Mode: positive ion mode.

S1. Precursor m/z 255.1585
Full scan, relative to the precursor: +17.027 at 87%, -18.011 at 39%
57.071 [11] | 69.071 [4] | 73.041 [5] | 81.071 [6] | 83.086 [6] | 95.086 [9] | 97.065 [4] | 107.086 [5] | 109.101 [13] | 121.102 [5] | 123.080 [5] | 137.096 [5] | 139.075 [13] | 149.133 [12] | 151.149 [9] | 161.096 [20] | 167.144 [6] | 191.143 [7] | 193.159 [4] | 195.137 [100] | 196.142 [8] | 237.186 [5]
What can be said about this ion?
C14H23O4+; most likely C14H22O4 as [M+H]+. No structure assigned. RT = 12.7 min Energy setting: 30.

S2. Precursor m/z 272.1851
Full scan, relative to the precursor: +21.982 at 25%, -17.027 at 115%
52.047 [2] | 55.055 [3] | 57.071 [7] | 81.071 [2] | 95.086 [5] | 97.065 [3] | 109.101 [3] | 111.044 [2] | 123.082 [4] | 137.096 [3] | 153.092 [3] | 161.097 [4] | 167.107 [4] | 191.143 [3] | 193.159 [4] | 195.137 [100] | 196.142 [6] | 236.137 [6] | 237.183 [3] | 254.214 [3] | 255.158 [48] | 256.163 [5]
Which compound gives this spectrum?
The ion is C14H26NO4+. Another ion of the same compound would help confirm this. RT = 12.7 min Energy setting: 30.

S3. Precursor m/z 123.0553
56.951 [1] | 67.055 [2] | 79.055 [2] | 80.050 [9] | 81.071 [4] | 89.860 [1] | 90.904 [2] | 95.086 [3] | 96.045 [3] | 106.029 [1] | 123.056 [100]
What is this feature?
Likely Nicotinamide, NC(=O)c1cccnc1 (C6H6N2O, [M+H]+). Likely class: Pyridines and derivatives. RT = 12.7 min Energy setting: 30.
Annotated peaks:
123.056 precursor
106.029 C6H4NO+ (loss of NH3)
96.045 C5H6NO+ (loss of HCN)
80.050 C5H6N+ (loss of HNCO)
67.055 C5H7+ (loss of CN2O)
Structure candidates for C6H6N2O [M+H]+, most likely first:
Nicotinamide, NC(=O)c1cccnc1 (88%)
Isonicotinamide, NC(=O)c1ccncc1 (6%)
something else (6%)

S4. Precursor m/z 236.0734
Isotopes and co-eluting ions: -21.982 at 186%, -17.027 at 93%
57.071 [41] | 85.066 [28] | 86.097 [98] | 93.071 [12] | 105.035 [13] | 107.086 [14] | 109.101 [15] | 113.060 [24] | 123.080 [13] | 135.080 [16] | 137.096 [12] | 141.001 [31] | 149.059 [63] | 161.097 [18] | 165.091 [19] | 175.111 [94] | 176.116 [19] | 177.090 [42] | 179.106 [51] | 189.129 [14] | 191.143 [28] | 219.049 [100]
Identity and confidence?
C12H14NO2S+; most likely C12H10O2S as [M+NH4]+. No structure assigned. RT = 12.8 min Energy setting: 30.

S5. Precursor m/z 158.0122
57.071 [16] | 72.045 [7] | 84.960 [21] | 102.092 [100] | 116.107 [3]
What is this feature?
Unassigned. The spectrum may be mixed. RT = 12.8 min Energy setting: 30.

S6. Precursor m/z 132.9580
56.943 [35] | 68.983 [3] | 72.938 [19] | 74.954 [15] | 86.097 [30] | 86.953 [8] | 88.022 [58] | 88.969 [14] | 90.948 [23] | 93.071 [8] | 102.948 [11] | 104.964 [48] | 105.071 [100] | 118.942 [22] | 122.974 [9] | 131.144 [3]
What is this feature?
Likely inorganic or metal-containing ion. This scan alone may not settle the call. The spectrum may be mixed. RT = 12.8 min Energy setting: 30.

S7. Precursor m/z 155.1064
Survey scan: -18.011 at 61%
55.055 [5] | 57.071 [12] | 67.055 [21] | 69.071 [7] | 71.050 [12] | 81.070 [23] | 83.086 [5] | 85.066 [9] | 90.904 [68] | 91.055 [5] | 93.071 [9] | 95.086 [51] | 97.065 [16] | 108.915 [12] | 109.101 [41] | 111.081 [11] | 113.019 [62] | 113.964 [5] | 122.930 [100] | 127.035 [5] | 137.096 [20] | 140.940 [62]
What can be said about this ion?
C9H15O2+; most likely C9H14O2 as [M+H]+. No structure assigned. Some main peaks are unassigned, so the spectrum may be mixed. RT = 12.8 min Energy setting: 30.

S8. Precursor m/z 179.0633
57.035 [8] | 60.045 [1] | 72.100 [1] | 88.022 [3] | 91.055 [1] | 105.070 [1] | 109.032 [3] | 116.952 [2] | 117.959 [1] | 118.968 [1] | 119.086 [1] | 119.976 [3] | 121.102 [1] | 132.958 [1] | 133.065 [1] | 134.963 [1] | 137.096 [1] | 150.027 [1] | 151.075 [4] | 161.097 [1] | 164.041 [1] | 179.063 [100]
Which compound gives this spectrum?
Low-mass fragments fit 119.086 C9H11+, 105.070 C8H9+, 91.055 C7H7+. RT = 12.8 min Energy setting: 30.

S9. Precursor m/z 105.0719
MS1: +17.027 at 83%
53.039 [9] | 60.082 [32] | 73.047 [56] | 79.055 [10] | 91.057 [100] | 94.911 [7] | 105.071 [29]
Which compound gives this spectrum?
Neutral losses: CH4O to 73.047. Low-mass fragments fit 79.055 C6H7+. RT = 12.8 min Energy setting: 30.

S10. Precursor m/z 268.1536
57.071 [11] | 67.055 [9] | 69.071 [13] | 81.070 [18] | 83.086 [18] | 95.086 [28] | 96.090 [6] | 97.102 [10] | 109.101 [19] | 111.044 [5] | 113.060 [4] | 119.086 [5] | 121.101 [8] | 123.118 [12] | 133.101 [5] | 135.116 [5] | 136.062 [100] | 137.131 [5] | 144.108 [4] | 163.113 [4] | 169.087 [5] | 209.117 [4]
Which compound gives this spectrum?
Tentative composition C14H22NO4+. RT = 12.8 min Energy setting: 30.
Annotated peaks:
209.117 C12H17O3+ (loss of C2H5NO)
169.087 C9H13O3+ (loss of C5H9NO)
163.113 C11H15O+ (loss of C3H7NO3)
133.101 C10H13+ (loss of C4H9NO4)
123.118 C9H15+ (loss of C5H7NO4)
121.101 C9H13+ (loss of C5H9NO4)
119.086 C9H11+ (loss of C5H11NO4)
113.060 C6H9O2+ (loss of C8H13NO2)
111.044 C6H7O2+ (loss of C8H15NO2)
109.101 C8H13+ (loss of C6H9NO4)
97.102 C7H13+ (loss of C7H9NO4)
95.086 C7H11+ (loss of C7H11NO4)
83.086 C6H11+ (loss of C8H11NO4)
81.070 C6H9+ (loss of C8H13NO4)
69.071 C5H9+ (loss of C9H13NO4)
67.055 C5H7+
57.071 C4H9+

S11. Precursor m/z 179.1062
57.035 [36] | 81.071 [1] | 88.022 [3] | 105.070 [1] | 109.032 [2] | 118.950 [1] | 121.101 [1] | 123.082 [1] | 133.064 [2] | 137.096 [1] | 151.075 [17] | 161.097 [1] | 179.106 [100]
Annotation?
Tentative composition C11H15O2+. This spectrum alone may not be enough to confirm it. RT = 12.8 min Energy setting: 30.
Annotated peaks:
179.106 precursor
133.064 C9H9O+ (loss of C2H6O)
57.035 C3H5O+ (loss of C8H10O)

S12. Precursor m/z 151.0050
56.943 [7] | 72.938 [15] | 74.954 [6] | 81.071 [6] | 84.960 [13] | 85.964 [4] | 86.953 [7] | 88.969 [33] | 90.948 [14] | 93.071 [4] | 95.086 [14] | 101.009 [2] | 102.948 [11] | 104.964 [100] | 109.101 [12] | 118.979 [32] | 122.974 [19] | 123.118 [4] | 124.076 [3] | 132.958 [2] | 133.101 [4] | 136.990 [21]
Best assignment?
Likely inorganic or metal-containing ion. RT = 12.8 min Energy setting: 30.

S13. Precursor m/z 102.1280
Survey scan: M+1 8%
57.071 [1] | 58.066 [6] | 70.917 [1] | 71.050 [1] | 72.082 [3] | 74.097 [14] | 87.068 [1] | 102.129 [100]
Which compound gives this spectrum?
Likely Triethylamine, CCN(CC)CC (C6H15N, [M+H]+). Likely class: Organonitrogen compounds. RT = 12.8 min Energy setting: 30.
Annotated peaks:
102.129 precursor
74.097 C4H12N+ (loss of C2H4)
72.082 C4H10N+ (loss of C2H6)
58.066 C3H8N+ (loss of C3H8)
57.071 C4H9+ (loss of C2H7N)
Structure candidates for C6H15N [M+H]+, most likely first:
Triethylamine, CCN(CC)CC (77%)
something else (23%)

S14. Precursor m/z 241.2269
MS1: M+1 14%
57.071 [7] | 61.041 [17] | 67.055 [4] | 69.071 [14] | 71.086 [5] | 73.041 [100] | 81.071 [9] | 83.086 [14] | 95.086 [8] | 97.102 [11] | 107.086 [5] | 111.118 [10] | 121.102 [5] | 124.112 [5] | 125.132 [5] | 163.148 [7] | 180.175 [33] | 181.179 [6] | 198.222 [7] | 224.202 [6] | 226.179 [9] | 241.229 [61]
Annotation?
Tentative composition C14H29N2O+. RT = 12.8 min Energy setting: 30.
Annotated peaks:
241.229 precursor
224.202 C14H26NO+ (loss of NH3)
198.222 C13H28N+ (loss of HNCO)
180.175 C12H22N+ (loss of C2H7NO)
163.148 C12H19+ (loss of C2H10N2O)
125.132 C9H17+ (loss of C5H12N2O)
124.112 C8H14N+ (loss of C6H15NO)
121.102 C9H13+ (loss of C5H16N2O)
111.118 C8H15+ (loss of C6H14N2O)
107.086 C8H11+ (loss of C6H18N2O)
97.102 C7H13+ (loss of C7H16N2O)
95.086 C7H11+ (loss of C7H18N2O)
83.086 C6H11+ (loss of C8H18N2O)
81.071 C6H9+ (loss of C8H20N2O)
73.041 C2H5N2O+ (loss of C12H24)
71.086 C5H11+ (loss of C9H18N2O)
69.071 C5H9+ (loss of C9H20N2O)
57.071 C4H9+ (loss of C10H20N2O)

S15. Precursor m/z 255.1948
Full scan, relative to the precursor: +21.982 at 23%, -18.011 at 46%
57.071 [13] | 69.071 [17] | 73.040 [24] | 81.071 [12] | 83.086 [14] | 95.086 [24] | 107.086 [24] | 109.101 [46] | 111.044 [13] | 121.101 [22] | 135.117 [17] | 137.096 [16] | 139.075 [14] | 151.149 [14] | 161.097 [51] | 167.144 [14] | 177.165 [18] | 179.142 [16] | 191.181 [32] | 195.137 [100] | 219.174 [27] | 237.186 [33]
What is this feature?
C15H27O3+; most likely C15H26O3 as [M+H]+. No structure assigned. RT = 12.8 min Energy setting: 30.
Annotated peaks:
237.186 C15H25O2+ (loss of H2O)
219.174 C15H23O+ (loss of 2 H2O)
191.181 C14H23+ (loss of CH2O2 + H2O)
177.165 C13H21+ (loss of C2H6O3)
167.144 C11H19O+ (loss of C4H8O2)
151.149 C11H19+ (loss of C4H8O3)
139.075 C8H11O2+ (loss of C7H16O)
137.096 C9H13O+ (loss of C6H14O2)
135.117 C10H15+ (loss of C5H12O3)
121.101 C9H13+ (loss of C6H14O3)
111.044 C6H7O2+ (loss of C9H20O)
109.101 C8H13+ (loss of C7H14O3)
107.086 C8H11+ (loss of C7H16O3)
95.086 C7H11+ (loss of C8H16O3)
83.086 C6H11+ (loss of C9H16O3)
81.071 C6H9+ (loss of C9H18O3)
69.071 C5H9+ (loss of C10H18O3)
57.071 C4H9+ (loss of C11H18O3)

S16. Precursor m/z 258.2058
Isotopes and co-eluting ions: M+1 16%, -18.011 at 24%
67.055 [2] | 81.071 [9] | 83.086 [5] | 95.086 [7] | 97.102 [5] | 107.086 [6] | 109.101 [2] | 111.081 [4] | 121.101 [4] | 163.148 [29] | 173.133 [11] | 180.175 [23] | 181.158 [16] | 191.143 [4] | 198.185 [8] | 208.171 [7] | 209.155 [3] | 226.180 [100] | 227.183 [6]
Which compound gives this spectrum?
C14H28NO3+; most likely C14H27NO3 as [M+H]+. No structure assigned. RT = 12.8 min Energy setting: 30.

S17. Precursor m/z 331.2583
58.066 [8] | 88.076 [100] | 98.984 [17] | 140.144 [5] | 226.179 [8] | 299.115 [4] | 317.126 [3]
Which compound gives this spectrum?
Low-mass fragments fit 88.076 C4H10NO+. Tentative formulas, best first: C17H35N2O4+ (37% of fragment height). RT = 12.9 min Energy setting: 30.

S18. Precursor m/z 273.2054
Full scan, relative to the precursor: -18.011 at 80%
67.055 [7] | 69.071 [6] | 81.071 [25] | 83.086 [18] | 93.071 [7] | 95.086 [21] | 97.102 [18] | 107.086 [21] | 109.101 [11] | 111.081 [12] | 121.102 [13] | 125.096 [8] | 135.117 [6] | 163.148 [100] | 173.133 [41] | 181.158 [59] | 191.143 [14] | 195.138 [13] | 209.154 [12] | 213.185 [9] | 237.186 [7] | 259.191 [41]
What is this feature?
C15H29O4+; most likely C15H28O4 as [M+H]+. No structure assigned. Likely class: Fatty Acyls. RT = 12.9 min Energy setting: 30.
Annotated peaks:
259.191 C14H27O4+ (loss of CH2)
237.186 C15H25O2+ (loss of 2 H2O)
213.185 C13H25O2+ (loss of C2H4O2)
209.154 C13H21O2+ (loss of C2H8O2)
191.143 C13H19O+ (loss of C2H10O3)
173.133 C13H17+ (loss of C2H12O4)
163.148 C12H19+ (loss of C3H10O4)
135.117 C10H15+ (loss of C5H14O4)
125.096 C8H13O+ (loss of C7H16O3)
121.102 C9H13+ (loss of C6H16O4)
111.081 C7H11O+ (loss of C8H18O3)
109.101 C8H13+ (loss of C7H16O4)
107.086 C8H11+ (loss of C7H18O4)
97.102 C7H13+ (loss of C8H16O4)
95.086 C7H11+ (loss of C8H18O4)
93.071 C7H9+ (loss of C8H20O4)
83.086 C6H11+ (loss of C9H18O4)
81.071 C6H9+ (loss of C9H20O4)
69.071 C5H9+
67.055 C5H7+
Structure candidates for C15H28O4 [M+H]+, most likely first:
Dimethyl brassylate, COC(=O)CCCCCCCCCCCC(=O)OC (15%)
something else (85%)

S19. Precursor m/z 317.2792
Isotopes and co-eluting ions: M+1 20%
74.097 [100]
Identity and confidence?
Tentative composition C17H37N2O3+. RT = 12.9 min Energy setting: 30.
Annotated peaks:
74.097 C4H12N+

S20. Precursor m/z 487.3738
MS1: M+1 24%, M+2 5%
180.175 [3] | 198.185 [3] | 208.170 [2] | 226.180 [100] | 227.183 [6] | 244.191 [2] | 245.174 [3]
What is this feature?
The ion is C26H51N2O6+. Another ion of the same compound would help confirm this. RT = 12.9 min Energy setting: 30.

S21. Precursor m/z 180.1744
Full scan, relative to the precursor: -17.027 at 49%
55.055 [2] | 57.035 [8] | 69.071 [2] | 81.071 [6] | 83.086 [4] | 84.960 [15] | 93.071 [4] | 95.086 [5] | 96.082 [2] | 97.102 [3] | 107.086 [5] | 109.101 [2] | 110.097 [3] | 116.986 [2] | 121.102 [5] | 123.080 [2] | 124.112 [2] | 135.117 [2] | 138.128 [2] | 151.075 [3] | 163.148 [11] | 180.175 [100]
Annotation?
The ion is C12H22N+. Possibly formed in the source. RT = 12.9 min Energy setting: 30.
Annotated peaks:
180.175 precursor
163.148 C12H19+ (loss of NH3)
138.128 C9H16N+ (loss of C3H6)
135.117 C10H15+ (loss of C2H7N)
124.112 C8H14N+ (loss of C4H8)
121.102 C9H13+ (loss of C3H9N)
110.097 C7H12N+ (loss of C5H10)
109.101 C8H13+ (loss of C4H9N)
107.086 C8H11+ (loss of C4H11N)
97.102 C7H13+ (loss of C5H9N)
96.082 C6H10N+ (loss of C6H12)
95.086 C7H11+ (loss of C5H11N)
93.071 C7H9+ (loss of C5H13N)
83.086 C6H11+ (loss of C6H11N)
81.071 C6H9+ (loss of C6H13N)
69.071 C5H9+ (loss of C7H13N)
55.055 C4H7+ (loss of C8H15N)

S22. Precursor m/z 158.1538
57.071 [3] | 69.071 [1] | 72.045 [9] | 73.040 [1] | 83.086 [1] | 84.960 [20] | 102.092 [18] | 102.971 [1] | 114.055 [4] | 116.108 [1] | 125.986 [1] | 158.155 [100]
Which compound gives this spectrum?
C9H20NO+; most likely C9H19NO as [M+H]+. No structure assigned. RT = 12.9 min Energy setting: 30.
Annotated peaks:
158.155 precursor
102.092 C5H12NO+ (loss of C4H8)
72.045 C3H6NO+ (loss of C6H14)
57.071 C4H9+ (loss of C5H11NO)
Structure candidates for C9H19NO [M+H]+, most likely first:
N,N-dimethylheptanamide, CCCCCCC(=O)N(C)C (6%)
N,N-dibutylformamide, CCCCN(C=O)CCCC (5%)
something else (89%)

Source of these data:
Species: Homo sapiens
MS platform: Agilent 6545 QTOF
This injection: genotype: KDM2B knockdown (shKDM2B); strain: MDA-MB-231; material: breast cancer cells; extract: 80% methanol; chromatography: Reversed phase; Agilent InfityLab Poroshell 120 SB-C18 (100 x 2.1mm, 2.7um)
Data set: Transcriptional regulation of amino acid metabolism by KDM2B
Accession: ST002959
